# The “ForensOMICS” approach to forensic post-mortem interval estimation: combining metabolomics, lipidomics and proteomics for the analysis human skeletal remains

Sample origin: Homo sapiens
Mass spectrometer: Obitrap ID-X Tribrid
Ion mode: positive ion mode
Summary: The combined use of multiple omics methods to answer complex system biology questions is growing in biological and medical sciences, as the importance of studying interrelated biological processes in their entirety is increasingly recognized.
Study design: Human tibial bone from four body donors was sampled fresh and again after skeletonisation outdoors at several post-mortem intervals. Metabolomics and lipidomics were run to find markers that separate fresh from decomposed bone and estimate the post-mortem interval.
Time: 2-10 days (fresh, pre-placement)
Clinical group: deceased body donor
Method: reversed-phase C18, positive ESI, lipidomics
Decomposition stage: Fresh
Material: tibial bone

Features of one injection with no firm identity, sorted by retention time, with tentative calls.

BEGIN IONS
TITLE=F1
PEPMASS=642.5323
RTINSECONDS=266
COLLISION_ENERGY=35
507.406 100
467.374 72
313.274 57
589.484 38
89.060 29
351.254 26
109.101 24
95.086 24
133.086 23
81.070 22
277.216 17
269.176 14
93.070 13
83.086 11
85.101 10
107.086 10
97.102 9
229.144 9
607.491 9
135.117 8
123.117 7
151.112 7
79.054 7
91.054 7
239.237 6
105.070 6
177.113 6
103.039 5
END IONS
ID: Best ion formula, uncertain: C37H72NO7+.
Peak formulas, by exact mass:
  79.054 = C6H7+
  81.070 = C6H9+
  83.086 = C6H11+
  85.101 = C6H13+
  91.054 = C7H7+
  93.070 = C7H9+
  95.086 = C7H11+
  97.102 = C7H13+
  103.039 = C4H7O3+
  105.070 = C8H9+
  107.086 = C8H11+
  109.101 = C8H13+
  123.117 = C9H15+
  135.117 = C10H15+
  151.112 = C10H15O+
  229.144 = C12H21O4+
  239.237 = C16H31O+
  269.176 = C15H25O4+
  277.216 = C18H29O2+
  313.274 = C19H37O3+
  351.254 = C21H35O4+
  467.374 = C28H51O5+
  589.484 = C37H65O5+
  607.491 = C37H67O6+

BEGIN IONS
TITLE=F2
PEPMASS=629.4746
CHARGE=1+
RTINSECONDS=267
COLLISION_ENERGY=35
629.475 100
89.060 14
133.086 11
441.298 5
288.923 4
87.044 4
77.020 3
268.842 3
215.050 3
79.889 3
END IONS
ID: Best ion formula, uncertain: C37H66NaO6+.
Peak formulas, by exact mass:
  87.044 = C4H7O2+
  441.298 = C26H42NaO4+
  629.475 = C37H66NaO6+ (precursor)

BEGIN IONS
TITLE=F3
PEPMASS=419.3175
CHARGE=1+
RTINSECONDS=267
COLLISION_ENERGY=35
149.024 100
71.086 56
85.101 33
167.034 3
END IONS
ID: Likely formula C26H42O4 ([M+H]+, ion C26H43O4+). Class: Benzene and substituted derivatives.
Ranked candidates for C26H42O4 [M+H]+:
  Diisononyl phthalate, CC(C)CCCCCCOC(=O)c1ccccc1C(=O)OCCCCCCC(C)C (0.30)
  Bis(3,5,5-trimethylhexyl) phthalate, CC(CCOC(=O)c1ccccc1C(=O)OCCC(C)CC(C)(C)C)CC(C)(C)C (0.05)
  bis(2,4-dimethylheptyl) benzene-1,2-dicarboxylate, CCCC(C)CC(C)COC(=O)c1ccccc1C(=O)OCC(C)CC(C)CCC (0.03)
  not listed (0.62)
Peak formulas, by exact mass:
  71.086 = C5H11+
  85.101 = C6H13+
  149.024 = C8H5O3+

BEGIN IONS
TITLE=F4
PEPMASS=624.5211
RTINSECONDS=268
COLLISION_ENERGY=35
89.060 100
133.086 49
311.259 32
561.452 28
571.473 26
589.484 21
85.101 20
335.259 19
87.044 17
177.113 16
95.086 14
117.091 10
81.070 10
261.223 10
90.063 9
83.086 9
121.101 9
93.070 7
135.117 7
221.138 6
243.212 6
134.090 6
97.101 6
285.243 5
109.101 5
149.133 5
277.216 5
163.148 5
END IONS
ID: Best ion formula, uncertain: C37H70NO6+. The spectrum may be mixed.
Peak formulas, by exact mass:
  81.070 = C6H9+
  83.086 = C6H11+
  85.101 = C6H13+
  87.044 = C4H7O2+
  93.070 = C7H9+
  95.086 = C7H11+
  97.101 = C7H13+
  109.101 = C8H13+
  117.091 = C6H13O2+
  121.101 = C9H13+
  135.117 = C10H15+
  149.133 = C11H17+
  163.148 = C12H19+
  243.212 = C18H27+
  261.223 = C18H29O+
  277.216 = C18H29O2+
  285.243 = C17H33O3+
  311.259 = C19H35O3+
  335.259 = C21H35O3+
  561.452 = C35H61O5+
  571.473 = C37H63O4+
  589.484 = C37H65O5+

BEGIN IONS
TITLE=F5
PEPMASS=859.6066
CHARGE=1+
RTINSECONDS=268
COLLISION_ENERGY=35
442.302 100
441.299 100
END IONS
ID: Ion formula C52H84NaO8+; adduct and structure open.

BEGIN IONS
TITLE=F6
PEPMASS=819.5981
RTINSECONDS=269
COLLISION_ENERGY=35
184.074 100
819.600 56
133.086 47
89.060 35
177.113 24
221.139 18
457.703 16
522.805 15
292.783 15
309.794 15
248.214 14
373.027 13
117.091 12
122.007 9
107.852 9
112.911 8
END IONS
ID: Small ions: 117.091 C6H13O2+, 89.060 C4H9O2+. Commonly read as 89.060 (polyethylene glycol unit), though other structures fit.

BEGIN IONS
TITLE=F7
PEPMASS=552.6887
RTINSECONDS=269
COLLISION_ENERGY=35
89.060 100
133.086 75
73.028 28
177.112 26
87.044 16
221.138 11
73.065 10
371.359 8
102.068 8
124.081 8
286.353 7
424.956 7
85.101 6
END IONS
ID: Small ions: 89.060 C4H9O2+, 87.044 C4H7O2+, 85.101 C6H13+, 73.065 C4H9O+, 73.028 C3H5O2+. Commonly read as 89.060 (polyethylene glycol unit), though other structures fit. The spectrum may be mixed.

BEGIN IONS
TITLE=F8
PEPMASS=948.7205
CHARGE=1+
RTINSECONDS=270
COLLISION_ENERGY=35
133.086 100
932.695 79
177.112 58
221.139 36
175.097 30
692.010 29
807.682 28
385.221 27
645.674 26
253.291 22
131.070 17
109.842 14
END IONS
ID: Best ion formula, uncertain: C48H102NO16+. This scan alone may not settle the call.
Peak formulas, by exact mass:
  131.070 = C6H11O3+
  175.097 = C8H15O4+
  221.139 = C10H21O5+
  385.221 = C20H33O7+

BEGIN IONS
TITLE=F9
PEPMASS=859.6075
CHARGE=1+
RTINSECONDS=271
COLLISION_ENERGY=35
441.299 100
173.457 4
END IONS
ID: Ion formula C52H84NaO8+; adduct and structure open. Class: Benzene and substituted derivatives.

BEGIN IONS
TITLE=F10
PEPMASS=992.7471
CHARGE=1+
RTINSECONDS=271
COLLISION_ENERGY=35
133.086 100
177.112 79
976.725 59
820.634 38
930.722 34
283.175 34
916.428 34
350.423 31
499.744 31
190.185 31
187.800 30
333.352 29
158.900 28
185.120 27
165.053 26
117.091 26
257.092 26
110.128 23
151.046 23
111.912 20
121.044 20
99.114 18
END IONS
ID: Small ions: 117.091 C6H13O2+.

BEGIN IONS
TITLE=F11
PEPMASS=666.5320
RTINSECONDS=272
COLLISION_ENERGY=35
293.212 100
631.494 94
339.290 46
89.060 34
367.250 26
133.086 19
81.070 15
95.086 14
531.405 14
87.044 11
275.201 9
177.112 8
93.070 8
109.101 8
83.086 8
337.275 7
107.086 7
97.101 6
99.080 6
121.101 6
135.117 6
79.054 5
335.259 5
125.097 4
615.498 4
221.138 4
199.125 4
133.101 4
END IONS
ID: Likely formula C39H68O7 ([M+NH4]+, ion C39H72NO7+).
Peak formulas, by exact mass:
  79.054 = C6H7+
  81.070 = C6H9+
  83.086 = C6H11+
  87.044 = C4H7O2+
  93.070 = C7H9+
  95.086 = C7H11+
  97.101 = C7H13+
  99.080 = C6H11O+
  107.086 = C8H11+
  109.101 = C8H13+
  121.101 = C9H13+
  125.097 = C8H13O+
  135.117 = C10H15+
  275.201 = C18H27O2+
  293.212 = C18H29O3+
  335.259 = C21H35O3+
  337.275 = C21H37O3+
  339.290 = C21H39O3+
  367.250 = C21H35O5+
  631.494 = C39H67O6+

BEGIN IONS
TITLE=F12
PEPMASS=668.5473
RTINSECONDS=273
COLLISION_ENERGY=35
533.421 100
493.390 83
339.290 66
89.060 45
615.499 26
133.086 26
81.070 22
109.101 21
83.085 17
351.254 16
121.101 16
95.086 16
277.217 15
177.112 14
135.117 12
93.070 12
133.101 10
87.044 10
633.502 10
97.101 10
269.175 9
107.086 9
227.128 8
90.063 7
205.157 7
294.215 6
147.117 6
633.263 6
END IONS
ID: Likely formula C39H70O7 ([M+NH4]+, ion C39H74NO7+). This scan alone may not settle the call. The spectrum may be mixed.
Peak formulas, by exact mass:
  81.070 = C6H9+
  83.085 = C6H11+
  87.044 = C4H7O2+
  93.070 = C7H9+
  95.086 = C7H11+
  97.101 = C7H13+
  107.086 = C8H11+
  109.101 = C8H13+
  121.101 = C9H13+
  135.117 = C10H15+
  147.117 = C11H15+
  227.128 = C12H19O4+
  269.175 = C15H25O4+
  277.217 = C18H29O2+
  339.290 = C21H39O3+
  351.254 = C21H35O4+
  493.390 = C30H53O5+
  615.499 = C39H67O5+

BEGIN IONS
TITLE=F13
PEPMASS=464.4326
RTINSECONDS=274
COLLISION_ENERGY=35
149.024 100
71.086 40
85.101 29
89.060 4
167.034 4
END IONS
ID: Ion formula C26H58NO5+; adduct and structure open. This scan alone may not settle the call. The spectrum may be mixed.

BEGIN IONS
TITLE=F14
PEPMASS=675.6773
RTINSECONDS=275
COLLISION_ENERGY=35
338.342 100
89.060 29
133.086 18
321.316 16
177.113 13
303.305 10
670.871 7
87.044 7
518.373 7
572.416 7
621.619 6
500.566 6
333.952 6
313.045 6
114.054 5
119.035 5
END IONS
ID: Ion formula C44H87N2O2+; adduct and structure open. This scan alone may not settle the call. The spectrum may be mixed.
Peak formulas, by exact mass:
  87.044 = C4H7O2+
  114.054 = C5H8NO2+
  303.305 = C22H39+
  321.316 = C22H41O+
  338.342 = C22H44NO+

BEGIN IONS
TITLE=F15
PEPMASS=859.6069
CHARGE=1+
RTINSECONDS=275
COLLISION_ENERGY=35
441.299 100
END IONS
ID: Ion formula C52H84NaO8+; adduct and structure open. Class: Benzene and substituted derivatives.

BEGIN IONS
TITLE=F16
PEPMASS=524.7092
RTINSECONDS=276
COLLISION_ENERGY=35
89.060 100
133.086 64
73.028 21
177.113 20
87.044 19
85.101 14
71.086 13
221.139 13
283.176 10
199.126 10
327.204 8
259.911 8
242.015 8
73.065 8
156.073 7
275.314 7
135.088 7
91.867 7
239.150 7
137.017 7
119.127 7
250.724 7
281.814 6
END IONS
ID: Small ions: 89.060 C4H9O2+, 87.044 C4H7O2+, 85.101 C6H13+, 73.065 C4H9O+, 73.028 C3H5O2+, 71.086 C5H11+. Commonly read as 89.060 (polyethylene glycol unit), though other structures fit. The spectrum may be mixed.

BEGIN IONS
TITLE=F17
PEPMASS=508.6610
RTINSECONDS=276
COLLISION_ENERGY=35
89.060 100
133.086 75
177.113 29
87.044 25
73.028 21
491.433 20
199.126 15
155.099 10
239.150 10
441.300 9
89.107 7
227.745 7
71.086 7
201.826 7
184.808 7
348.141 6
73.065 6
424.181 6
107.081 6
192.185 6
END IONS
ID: Small ions: 107.081 C3H11N2O2+, 89.107 C4H13N2+, 89.060 C4H9O2+, 87.044 C4H7O2+, 73.065 C4H9O+, 73.028 C3H5O2+, 71.086 C5H11+. Commonly read as 89.060 (polyethylene glycol unit), though other structures fit. The spectrum may be mixed.

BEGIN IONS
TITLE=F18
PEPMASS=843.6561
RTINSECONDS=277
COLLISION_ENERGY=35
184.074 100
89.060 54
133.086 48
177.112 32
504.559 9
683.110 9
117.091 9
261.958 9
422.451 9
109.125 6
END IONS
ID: Small ions: 117.091 C6H13O2+, 89.060 C4H9O2+. Commonly read as 89.060 (polyethylene glycol unit), though other structures fit.

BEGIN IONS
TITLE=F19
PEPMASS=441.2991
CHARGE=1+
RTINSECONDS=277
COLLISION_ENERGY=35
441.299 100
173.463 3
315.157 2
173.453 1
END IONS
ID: Ion formula C26H42NaO4+; adduct and structure open. This scan alone may not settle the call.
